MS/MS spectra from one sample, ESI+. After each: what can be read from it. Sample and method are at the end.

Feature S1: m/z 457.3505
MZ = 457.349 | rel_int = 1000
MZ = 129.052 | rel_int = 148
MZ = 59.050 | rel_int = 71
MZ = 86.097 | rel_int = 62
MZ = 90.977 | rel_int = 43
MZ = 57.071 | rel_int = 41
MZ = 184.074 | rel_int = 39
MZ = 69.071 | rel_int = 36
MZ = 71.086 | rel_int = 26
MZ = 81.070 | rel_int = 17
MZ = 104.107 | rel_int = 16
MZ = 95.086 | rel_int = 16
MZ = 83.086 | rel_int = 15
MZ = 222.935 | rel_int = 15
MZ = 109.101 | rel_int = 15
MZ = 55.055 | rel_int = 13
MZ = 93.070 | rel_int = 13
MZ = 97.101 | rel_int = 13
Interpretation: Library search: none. Formula: undetermined. By mass alone: 109.101 C8H13+, 104.107 C5H14NO+, 97.101 C7H13+, 95.086 C7H11+, 93.070 C7H9+, 86.097 C5H12N+, 83.086 C6H11+, 81.070 C6H9+, 71.086 C5H11+, 69.071 C5H9+, 59.050 C3H7O+, 57.071 C4H9+. RT 2290 s.

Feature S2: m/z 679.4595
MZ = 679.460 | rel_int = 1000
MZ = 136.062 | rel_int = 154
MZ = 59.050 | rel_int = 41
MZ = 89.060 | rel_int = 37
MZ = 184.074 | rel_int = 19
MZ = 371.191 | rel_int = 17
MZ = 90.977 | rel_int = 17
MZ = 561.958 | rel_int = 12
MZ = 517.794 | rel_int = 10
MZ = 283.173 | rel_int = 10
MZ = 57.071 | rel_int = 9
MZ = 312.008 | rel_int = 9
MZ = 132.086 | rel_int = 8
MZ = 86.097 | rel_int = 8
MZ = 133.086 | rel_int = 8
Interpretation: Best ion formula, uncertain: C33H68NaO12+. Another ion of the same compound would help confirm this. RT 2291 s.

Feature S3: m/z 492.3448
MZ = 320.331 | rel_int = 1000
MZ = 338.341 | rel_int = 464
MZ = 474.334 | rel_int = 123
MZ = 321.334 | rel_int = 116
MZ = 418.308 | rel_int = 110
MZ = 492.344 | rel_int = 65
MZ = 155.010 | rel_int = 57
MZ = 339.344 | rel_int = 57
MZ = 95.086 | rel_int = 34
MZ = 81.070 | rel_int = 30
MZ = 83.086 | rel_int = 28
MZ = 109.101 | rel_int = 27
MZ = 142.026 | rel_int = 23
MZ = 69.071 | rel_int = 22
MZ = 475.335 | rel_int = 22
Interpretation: Ion formula C25H51NO6P+; adduct and structure open. RT 2292 s.

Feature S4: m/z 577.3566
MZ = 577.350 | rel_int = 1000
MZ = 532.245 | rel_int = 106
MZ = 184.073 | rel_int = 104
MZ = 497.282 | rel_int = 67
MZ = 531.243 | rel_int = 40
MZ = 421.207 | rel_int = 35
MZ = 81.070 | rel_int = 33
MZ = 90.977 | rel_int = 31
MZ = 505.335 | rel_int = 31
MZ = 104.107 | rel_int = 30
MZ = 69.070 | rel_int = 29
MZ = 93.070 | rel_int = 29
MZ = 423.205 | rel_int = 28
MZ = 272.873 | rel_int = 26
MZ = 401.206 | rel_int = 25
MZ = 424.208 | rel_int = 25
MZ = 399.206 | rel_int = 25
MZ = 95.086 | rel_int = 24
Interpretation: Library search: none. Formula: undetermined. By mass alone: 104.107 C5H14NO+, 95.086 C7H11+, 93.070 C7H9+, 81.070 C6H9+, 69.070 C5H9+. Commonly read as 104.107 (choline), though other structures fit. RT 2284 s.

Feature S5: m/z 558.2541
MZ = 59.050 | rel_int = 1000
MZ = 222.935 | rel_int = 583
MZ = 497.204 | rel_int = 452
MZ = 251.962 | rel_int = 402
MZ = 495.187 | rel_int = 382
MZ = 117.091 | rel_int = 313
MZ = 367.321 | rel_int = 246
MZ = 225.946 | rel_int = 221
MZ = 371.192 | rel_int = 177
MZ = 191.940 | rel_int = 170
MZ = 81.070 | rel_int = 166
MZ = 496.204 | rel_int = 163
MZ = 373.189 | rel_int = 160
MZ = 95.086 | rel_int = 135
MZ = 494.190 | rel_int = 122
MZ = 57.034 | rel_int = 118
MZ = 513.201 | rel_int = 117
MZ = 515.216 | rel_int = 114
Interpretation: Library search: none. Formula: undetermined. By mass alone: 117.091 C6H13O2+, 95.086 C7H11+, 81.070 C6H9+, 59.050 C3H7O+. RT 2285 s.

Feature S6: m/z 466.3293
MZ = 294.315 | rel_int = 1000 | ann = C20H40N+
MZ = 312.326 | rel_int = 359
MZ = 101.060 | rel_int = 191 | ann = C5H9O2+
MZ = 295.319 | rel_int = 102
MZ = 155.010 | rel_int = 98 | ann = C3H8O5P+
MZ = 448.319 | rel_int = 89 | ann = C23H47NO5P+ (H2O lost)
MZ = 392.290 | rel_int = 79
MZ = 57.071 | rel_int = 56 | ann = C4H9+
MZ = 59.050 | rel_int = 53 | ann = C3H7O+
MZ = 66.883 | rel_int = 46
MZ = 313.329 | rel_int = 41
MZ = 466.330 | rel_int = 41 | ann = C23H49NO6P+ (precursor)
MZ = 83.086 | rel_int = 37
MZ = 86.097 | rel_int = 37
MZ = 89.060 | rel_int = 36
MZ = 69.070 | rel_int = 34
MZ = 85.101 | rel_int = 31
MZ = 184.074 | rel_int = 31
Interpretation: Ion C23H49NO6P+, likely [M+H]+ of C23H48NO6P; structure open. Class: Glycerophospholipids. (p = 0.96). RT 2286 s.

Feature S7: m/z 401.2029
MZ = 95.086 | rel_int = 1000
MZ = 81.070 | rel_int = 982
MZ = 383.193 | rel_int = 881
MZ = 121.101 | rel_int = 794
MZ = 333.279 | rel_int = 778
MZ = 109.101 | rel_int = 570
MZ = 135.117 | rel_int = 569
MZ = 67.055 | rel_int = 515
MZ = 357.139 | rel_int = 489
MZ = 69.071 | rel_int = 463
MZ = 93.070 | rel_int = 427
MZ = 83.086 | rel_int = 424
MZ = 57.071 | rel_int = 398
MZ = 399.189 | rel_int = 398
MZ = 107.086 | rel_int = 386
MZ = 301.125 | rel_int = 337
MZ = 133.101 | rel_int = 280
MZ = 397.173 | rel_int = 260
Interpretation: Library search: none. Formula candidates: C17H29N4O7+, score 0.60. The first would be C17H28N4O7 as [M+H]+. If C17H29N4O7+: peaks explained: 383.193 C17H27N4O6+, 135.117 C10H15+, 133.101 C10H13+, 121.101 C9H13+, 109.101 C8H13+, 107.086 C8H11+, 95.086 C7H11+, 93.070 C7H9+, 83.086 C6H11+, 81.070 C6H9+, 69.071 C5H9+, 67.055 C5H7+, 57.071 C4H9+. Precursor loses H2O to 383.193. RT 2285 s.

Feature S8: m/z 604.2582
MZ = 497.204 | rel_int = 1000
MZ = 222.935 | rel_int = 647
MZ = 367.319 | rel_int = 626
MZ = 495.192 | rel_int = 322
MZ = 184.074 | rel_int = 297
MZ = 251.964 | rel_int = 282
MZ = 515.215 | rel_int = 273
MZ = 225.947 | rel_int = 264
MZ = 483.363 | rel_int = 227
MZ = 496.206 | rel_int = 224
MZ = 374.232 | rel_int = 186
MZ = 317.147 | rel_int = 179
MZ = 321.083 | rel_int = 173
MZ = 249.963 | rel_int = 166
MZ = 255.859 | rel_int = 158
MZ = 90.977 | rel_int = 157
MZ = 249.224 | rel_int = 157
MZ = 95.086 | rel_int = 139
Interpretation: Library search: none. Formula: undetermined. By mass alone: 95.086 C7H11+. RT 2287 s.

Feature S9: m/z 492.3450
MZ = 320.331 | rel_int = 1000 | ann = C22H42N+
MZ = 338.341 | rel_int = 469
MZ = 474.334 | rel_int = 120 | ann = C25H49NO5P+ (H2O lost)
MZ = 418.308 | rel_int = 115 | ann = C22H45NO4P+ (C3H6O2 lost)
MZ = 321.334 | rel_int = 114
MZ = 492.345 | rel_int = 66 | ann = C25H51NO6P+ (precursor)
MZ = 155.010 | rel_int = 66 | ann = C3H8O5P+
MZ = 339.345 | rel_int = 57
MZ = 95.086 | rel_int = 39
MZ = 81.070 | rel_int = 32
MZ = 98.984 | rel_int = 26
MZ = 109.101 | rel_int = 22
MZ = 69.070 | rel_int = 21
MZ = 83.086 | rel_int = 21
Interpretation: Likely the lipid LPE O-20:2 (C25H50NO6P, [M+H]+). (p = 0.88). RT 2286 s.

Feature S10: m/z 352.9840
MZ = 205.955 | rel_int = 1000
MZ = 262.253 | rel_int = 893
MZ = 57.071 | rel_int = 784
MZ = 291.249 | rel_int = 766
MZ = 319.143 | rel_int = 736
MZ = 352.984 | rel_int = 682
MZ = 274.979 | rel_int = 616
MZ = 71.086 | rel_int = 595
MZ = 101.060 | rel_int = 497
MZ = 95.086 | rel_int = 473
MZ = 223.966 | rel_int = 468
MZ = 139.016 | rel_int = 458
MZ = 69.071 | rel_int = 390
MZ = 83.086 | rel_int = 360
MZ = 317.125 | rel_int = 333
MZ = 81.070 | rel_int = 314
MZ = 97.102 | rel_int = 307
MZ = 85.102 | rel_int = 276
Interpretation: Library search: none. Formula: undetermined. By mass alone: 101.060 C5H9O2+, 97.102 C7H13+, 95.086 C7H11+, 85.102 C6H13+, 83.086 C6H11+, 81.070 C6H9+, 71.086 C5H11+, 69.071 C5H9+. RT 2284 s.

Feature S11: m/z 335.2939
MZ = 95.086 | rel_int = 1000 | ann = C7H11+
MZ = 81.070 | rel_int = 847 | ann = C6H9+
MZ = 306.863 | rel_int = 783
MZ = 262.873 | rel_int = 782
MZ = 109.101 | rel_int = 541 | ann = C8H13+
MZ = 274.193 | rel_int = 474
MZ = 67.055 | rel_int = 444 | ann = C5H7+
MZ = 238.216 | rel_int = 303
MZ = 135.117 | rel_int = 276 | ann = C10H15+
MZ = 83.086 | rel_int = 268 | ann = C6H11+
MZ = 57.071 | rel_int = 262 | ann = C4H9+
MZ = 123.117 | rel_int = 250 | ann = C9H15+
MZ = 69.071 | rel_int = 234 | ann = C5H9+
MZ = 97.102 | rel_int = 232 | ann = C7H13+
MZ = 288.852 | rel_int = 191
MZ = 121.101 | rel_int = 180 | ann = C9H13+
MZ = 107.086 | rel_int = 158 | ann = C8H11+
MZ = 173.132 | rel_int = 155 | ann = C13H17+
Interpretation: Best ion formula, uncertain: C22H39O2+. A better scan would help confirm this. (p = 0.88). RT 2284 s.

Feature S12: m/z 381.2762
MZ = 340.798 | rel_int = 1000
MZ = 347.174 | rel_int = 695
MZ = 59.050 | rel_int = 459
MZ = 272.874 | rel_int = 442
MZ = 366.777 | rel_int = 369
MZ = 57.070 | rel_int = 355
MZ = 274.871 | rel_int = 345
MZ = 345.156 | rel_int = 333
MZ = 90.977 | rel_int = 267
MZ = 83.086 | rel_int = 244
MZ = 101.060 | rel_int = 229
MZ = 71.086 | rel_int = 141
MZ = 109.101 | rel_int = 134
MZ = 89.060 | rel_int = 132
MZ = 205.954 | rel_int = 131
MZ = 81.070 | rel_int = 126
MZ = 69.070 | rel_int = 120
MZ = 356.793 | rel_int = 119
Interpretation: Best ion formula, uncertain: C24H38NaO2+. Another ion of the same compound would help confirm this. RT 2286 s.

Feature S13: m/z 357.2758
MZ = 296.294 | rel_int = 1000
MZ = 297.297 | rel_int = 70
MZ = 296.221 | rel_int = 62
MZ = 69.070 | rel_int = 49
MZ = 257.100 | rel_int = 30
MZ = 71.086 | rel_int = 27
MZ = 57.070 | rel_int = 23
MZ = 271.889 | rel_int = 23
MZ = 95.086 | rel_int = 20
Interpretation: Ion formula C22H38NaO2+; adduct and structure open. Another ion of the same compound would help confirm this. RT 2287 s.

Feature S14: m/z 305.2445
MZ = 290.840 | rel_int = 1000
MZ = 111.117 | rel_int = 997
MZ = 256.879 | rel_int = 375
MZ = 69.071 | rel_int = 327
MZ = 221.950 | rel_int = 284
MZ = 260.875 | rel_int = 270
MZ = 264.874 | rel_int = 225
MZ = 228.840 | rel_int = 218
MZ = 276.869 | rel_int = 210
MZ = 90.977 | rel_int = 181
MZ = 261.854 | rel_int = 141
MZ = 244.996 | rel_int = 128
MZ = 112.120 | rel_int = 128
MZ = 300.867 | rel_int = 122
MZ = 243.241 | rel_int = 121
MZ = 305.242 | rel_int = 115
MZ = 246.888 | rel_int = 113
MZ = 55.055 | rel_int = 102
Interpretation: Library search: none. Formula: undetermined. By mass alone: 111.117 C8H15+, 69.071 C5H9+, 55.055 C4H7+. RT 2289 s.

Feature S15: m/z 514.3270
MZ = 471.284 | rel_int = 1000 | ann = C23H45NaO6P+ (C2H5N lost)
MZ = 176.992 | rel_int = 511 | ann = C3H7NaO5P+
MZ = 472.288 | rel_int = 131
MZ = 453.273 | rel_int = 106
MZ = 145.998 | rel_int = 76 | ann = C2H6NNaO3P+
MZ = 195.003 | rel_int = 75 | ann = C3H9NaO6P+
MZ = 391.317 | rel_int = 71
MZ = 59.050 | rel_int = 61 | ann = C3H7O+
MZ = 120.966 | rel_int = 60
Interpretation: Likely the lipid LPE O-20:2 (C25H50NO6P, [M+Na]+). (p = 0.70). RT 2288 s.

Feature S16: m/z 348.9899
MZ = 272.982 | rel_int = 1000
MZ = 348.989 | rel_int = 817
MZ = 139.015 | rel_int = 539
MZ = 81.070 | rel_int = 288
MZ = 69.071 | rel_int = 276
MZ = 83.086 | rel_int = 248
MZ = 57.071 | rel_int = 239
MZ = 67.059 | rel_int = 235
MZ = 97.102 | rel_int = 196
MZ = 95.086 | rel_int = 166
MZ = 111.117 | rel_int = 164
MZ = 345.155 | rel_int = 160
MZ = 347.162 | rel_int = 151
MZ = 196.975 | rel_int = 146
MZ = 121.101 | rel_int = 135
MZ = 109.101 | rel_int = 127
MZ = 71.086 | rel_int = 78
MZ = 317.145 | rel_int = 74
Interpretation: Ion formula C9H18Cl3NaO4P+; adduct and structure open. RT 2285 s.

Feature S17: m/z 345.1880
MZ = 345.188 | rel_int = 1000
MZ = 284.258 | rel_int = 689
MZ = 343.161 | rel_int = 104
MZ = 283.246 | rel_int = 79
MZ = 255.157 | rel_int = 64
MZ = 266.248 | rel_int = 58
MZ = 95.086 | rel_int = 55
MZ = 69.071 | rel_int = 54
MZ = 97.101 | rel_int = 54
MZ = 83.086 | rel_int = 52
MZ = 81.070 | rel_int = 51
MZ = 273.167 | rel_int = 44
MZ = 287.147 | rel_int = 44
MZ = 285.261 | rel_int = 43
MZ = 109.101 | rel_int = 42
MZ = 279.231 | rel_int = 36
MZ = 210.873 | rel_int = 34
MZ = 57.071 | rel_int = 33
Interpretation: Best ion formula, uncertain: C15H30NaO7+. This spectrum alone may not be enough to confirm it. RT 2287 s.

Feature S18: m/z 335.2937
MZ = 95.086 | rel_int = 1000 | ann = C7H11+
MZ = 81.070 | rel_int = 811 | ann = C6H9+
MZ = 306.863 | rel_int = 638
MZ = 262.873 | rel_int = 605
MZ = 109.101 | rel_int = 553 | ann = C8H13+
MZ = 67.055 | rel_int = 434 | ann = C5H7+
MZ = 274.193 | rel_int = 339
MZ = 83.086 | rel_int = 269 | ann = C6H11+
MZ = 135.117 | rel_int = 254 | ann = C10H15+
MZ = 123.117 | rel_int = 238 | ann = C9H15+
MZ = 97.102 | rel_int = 219 | ann = C7H13+
MZ = 238.216 | rel_int = 211
MZ = 69.071 | rel_int = 206 | ann = C5H9+
MZ = 57.071 | rel_int = 199 | ann = C4H9+
MZ = 288.853 | rel_int = 181
MZ = 335.291 | rel_int = 167 | ann = C22H39O2+ (precursor)
MZ = 121.101 | rel_int = 138 | ann = C9H13+
MZ = 71.086 | rel_int = 132 | ann = C5H11+
Interpretation: Best ion formula, uncertain: C22H39O2+. A better scan would help confirm this. (p = 0.77). RT 2290 s.

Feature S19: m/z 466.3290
MZ = 294.315 | rel_int = 1000 | ann = C20H40N+
MZ = 312.326 | rel_int = 351
MZ = 101.060 | rel_int = 255 | ann = C5H9O2+
MZ = 295.317 | rel_int = 135
MZ = 448.319 | rel_int = 108 | ann = C23H47NO5P+ (H2O lost)
MZ = 155.010 | rel_int = 87 | ann = C3H8O5P+
MZ = 392.293 | rel_int = 73 | ann = C20H43NO4P+ (C3H6O2 lost)
MZ = 57.071 | rel_int = 59 | ann = C4H9+
MZ = 59.050 | rel_int = 55 | ann = C3H7O+
MZ = 466.326 | rel_int = 54 | ann = C23H49NO6P+ (precursor)
MZ = 313.330 | rel_int = 54
MZ = 86.097 | rel_int = 52 | ann = C5H12N+
MZ = 66.922 | rel_int = 45
MZ = 95.086 | rel_int = 45 | ann = C7H11+
MZ = 71.086 | rel_int = 41 | ann = C5H11+
MZ = 89.060 | rel_int = 39
MZ = 81.070 | rel_int = 38
MZ = 90.977 | rel_int = 38
Interpretation: Ion C23H49NO6P+, likely [M+H]+ of C23H48NO6P; structure open. (p = 0.96). RT 2292 s.

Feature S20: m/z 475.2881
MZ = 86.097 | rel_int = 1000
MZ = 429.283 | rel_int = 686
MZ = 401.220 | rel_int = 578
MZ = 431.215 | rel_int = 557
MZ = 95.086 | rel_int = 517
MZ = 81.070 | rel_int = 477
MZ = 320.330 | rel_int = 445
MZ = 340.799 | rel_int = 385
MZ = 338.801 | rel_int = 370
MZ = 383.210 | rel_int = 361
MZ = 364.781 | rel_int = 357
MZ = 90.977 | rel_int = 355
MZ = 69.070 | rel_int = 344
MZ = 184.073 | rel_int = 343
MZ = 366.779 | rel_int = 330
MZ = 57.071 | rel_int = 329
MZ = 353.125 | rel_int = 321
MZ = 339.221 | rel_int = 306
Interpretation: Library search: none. Formula: undetermined. Precursor loses CH2O2 to 429.283. By mass alone: 95.086 C7H11+, 86.097 C5H12N+, 81.070 C6H9+, 69.070 C5H9+, 57.071 C4H9+. RT 2291 s.

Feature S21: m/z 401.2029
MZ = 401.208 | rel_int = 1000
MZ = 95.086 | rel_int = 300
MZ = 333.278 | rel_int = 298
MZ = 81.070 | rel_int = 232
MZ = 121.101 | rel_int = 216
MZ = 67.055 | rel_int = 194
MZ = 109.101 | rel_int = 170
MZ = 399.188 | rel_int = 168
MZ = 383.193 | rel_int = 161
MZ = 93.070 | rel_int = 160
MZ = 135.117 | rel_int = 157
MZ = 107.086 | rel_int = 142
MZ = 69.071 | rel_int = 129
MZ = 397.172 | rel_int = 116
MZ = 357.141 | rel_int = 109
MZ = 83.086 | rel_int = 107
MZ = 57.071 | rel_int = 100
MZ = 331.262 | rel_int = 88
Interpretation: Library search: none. Formula: undetermined. Precursor loses H2O to 383.193. By mass alone: 135.117 C10H15+, 121.101 C9H13+, 109.101 C8H13+, 107.086 C8H11+, 95.086 C7H11+, 93.070 C7H9+, 83.086 C6H11+, 81.070 C6H9+, 69.071 C5H9+, 67.055 C5H7+, 57.071 C4H9+. RT 2291 s.

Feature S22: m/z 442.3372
MZ = 59.050 | rel_int = 1000 | ann = C3H7O+
MZ = 117.091 | rel_int = 356 | ann = C6H13O2+
MZ = 90.977 | rel_int = 186
MZ = 86.097 | rel_int = 182
MZ = 184.073 | rel_int = 160 | ann = C9H12O4+•
MZ = 175.133 | rel_int = 84 | ann = C9H19O3+
MZ = 57.034 | rel_int = 82 | ann = C3H5O+
MZ = 139.015 | rel_int = 82
MZ = 57.071 | rel_int = 82 | ann = C4H9+
MZ = 69.071 | rel_int = 78 | ann = C5H9+
MZ = 71.086 | rel_int = 74 | ann = C5H11+
MZ = 81.070 | rel_int = 69 | ann = C6H9+
MZ = 104.107 | rel_int = 68
MZ = 95.086 | rel_int = 63 | ann = C7H11+
MZ = 98.984 | rel_int = 59
MZ = 109.101 | rel_int = 53 | ann = C8H13+
MZ = 251.076 | rel_int = 45
MZ = 55.055 | rel_int = 30
Interpretation: Likely PPG (7), CC(O)COC(C)COC(C)COC(C)COC(C)COC(C)COC(C)CO or a close isomer (C21H44O8, [M+NH4]+). Class: Organooxygen compounds. (p = 0.89). RT 2292 s.
Ranked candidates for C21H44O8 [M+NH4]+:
- PPG (7), CC(O)COC(C)COC(C)COC(C)COC(C)COC(C)COC(C)CO, p=0.32
- CC(O)COCC(C)OCC(C)OCC(C)OCC(C)OCC(C)OCC(C)O, p=0.06
- other, p=0.62

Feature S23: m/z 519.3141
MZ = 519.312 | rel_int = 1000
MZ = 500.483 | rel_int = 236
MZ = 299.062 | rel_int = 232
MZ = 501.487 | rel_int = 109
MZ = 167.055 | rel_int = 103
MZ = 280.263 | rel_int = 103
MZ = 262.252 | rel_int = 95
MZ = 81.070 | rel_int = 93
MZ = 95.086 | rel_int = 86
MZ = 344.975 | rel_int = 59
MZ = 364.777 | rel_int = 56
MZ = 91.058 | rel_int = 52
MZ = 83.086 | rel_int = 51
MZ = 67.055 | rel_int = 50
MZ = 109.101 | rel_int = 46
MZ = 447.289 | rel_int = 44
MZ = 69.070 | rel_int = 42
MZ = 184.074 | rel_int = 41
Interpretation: Likely siloxane background ion. A better scan would help confirm this. (p = 0.93). RT 2287 s.

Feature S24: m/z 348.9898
MZ = 272.982 | rel_int = 1000 | ann = C6H13Cl2NaO4P+ (C3H5Cl lost)
MZ = 348.989 | rel_int = 681 | ann = C9H18Cl3NaO4P+ (precursor)
MZ = 139.015 | rel_int = 447
MZ = 83.086 | rel_int = 250 | ann = C6H11+
MZ = 69.071 | rel_int = 227 | ann = C5H9+
MZ = 97.102 | rel_int = 213 | ann = C7H13+
MZ = 109.102 | rel_int = 198 | ann = C8H13+
MZ = 95.086 | rel_int = 173 | ann = C7H11+
MZ = 196.975 | rel_int = 171
MZ = 81.070 | rel_int = 171 | ann = C6H9+
MZ = 57.071 | rel_int = 132 | ann = C4H9+
MZ = 347.160 | rel_int = 128
MZ = 111.117 | rel_int = 96 | ann = C8H15+
MZ = 315.130 | rel_int = 66
MZ = 215.024 | rel_int = 66
MZ = 123.117 | rel_int = 64 | ann = C9H15+
MZ = 272.874 | rel_int = 61
MZ = 274.870 | rel_int = 61
Interpretation: Ion C9H18Cl3NaO4P+, likely [M+Na]+ of C9H18Cl3O4P; structure open. (p = 0.76). RT 2291 s.
Ranked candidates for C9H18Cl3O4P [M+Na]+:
- Tris(1-chloro-2-propyl)phosphate, CC(CCl)OP(=O)(OC(C)CCl)OC(C)CCl, p=0.10
- Tris(3-chloropropyl) phosphate, O=P(OCCCCl)(OCCCCl)OCCCCl, p=0.03
- other, p=0.87

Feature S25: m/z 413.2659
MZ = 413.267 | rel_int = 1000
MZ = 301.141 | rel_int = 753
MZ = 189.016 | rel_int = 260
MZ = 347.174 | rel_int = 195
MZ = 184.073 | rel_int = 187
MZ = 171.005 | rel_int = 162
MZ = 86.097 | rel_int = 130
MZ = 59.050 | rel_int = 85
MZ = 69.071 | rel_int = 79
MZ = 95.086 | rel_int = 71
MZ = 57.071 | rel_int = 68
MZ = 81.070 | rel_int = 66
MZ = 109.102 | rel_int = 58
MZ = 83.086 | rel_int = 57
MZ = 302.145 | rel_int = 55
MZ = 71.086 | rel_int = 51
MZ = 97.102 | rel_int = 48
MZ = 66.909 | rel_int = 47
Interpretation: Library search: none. Formula: undetermined. By mass alone: 109.102 C8H13+, 97.102 C7H13+, 95.086 C7H11+, 86.097 C5H12N+, 83.086 C6H11+, 81.070 C6H9+, 71.086 C5H11+, 69.071 C5H9+. RT 2286 s.

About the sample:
Source: Bathymodiolus azoricus
Instrument: Q Exactive
Preparation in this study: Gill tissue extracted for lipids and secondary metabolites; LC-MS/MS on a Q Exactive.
Material: gill tissue
Data set: Bathymodiolus comp
MassIVE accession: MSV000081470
